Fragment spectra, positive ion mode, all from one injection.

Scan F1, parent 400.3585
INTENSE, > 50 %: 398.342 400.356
Ion formula C27H46NO+; adduct and structure open. A better scan would help confirm this. Elutes at 4.6 min.

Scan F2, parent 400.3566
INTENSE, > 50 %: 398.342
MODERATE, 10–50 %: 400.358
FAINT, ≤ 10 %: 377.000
Ion formula C27H46NO+; adduct and structure open. A better scan would help confirm this. Elutes at 4.5 min.

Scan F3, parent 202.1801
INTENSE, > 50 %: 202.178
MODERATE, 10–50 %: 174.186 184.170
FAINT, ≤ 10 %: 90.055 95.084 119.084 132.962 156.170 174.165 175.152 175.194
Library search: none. Candidate ion formulas, none certain: C11H24NO2+ 0.89. If right, neutral C11H23NO2, [M+H]+. Under C11H24NO2+: fragments: 184.170 C11H22NO+, 174.186 C10H24NO+, 90.055 C3H8NO2+. Mass differences fit H2O to 184.170, CO to 174.186. Elutes at 4.4 min.

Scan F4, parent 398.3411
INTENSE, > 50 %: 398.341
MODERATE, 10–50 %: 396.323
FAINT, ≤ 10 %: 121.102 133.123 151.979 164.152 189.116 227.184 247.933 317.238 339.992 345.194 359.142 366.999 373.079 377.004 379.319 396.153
Ion formula C27H44NO+; adduct and structure open. A better scan would help confirm this. Elutes at 4.5 min.

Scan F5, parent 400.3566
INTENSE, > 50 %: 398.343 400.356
Ion formula C27H46NO+; adduct and structure open. A better scan would help confirm this. Elutes at 4.6 min.

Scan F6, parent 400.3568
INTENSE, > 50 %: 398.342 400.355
Ion formula C27H46NO+; adduct and structure open. A better scan would help confirm this. Elutes at 4.5 min.

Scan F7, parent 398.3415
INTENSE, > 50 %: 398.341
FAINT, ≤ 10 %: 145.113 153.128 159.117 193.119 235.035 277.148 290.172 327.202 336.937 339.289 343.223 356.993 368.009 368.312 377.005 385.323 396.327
Ion formula probably C27H44NO+. Elutes at 4.5 min.

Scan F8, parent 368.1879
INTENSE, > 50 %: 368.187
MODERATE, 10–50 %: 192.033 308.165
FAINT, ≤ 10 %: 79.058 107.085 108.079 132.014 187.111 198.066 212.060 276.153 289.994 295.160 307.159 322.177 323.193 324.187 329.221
Ion formula probably C19H30NO4S+. A better scan would help confirm this. Elutes at 4.5 min.

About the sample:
Organism: Homo sapiens
Mass spectrometer: maXis impact HD
Study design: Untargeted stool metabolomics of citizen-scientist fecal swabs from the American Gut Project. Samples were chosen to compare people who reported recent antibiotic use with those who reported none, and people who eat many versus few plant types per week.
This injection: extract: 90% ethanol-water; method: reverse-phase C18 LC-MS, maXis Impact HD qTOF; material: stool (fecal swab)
Data set: American Gut Phase 1 - Metabolomics
Keywords: human, stool, fecal, metabolome
MassIVE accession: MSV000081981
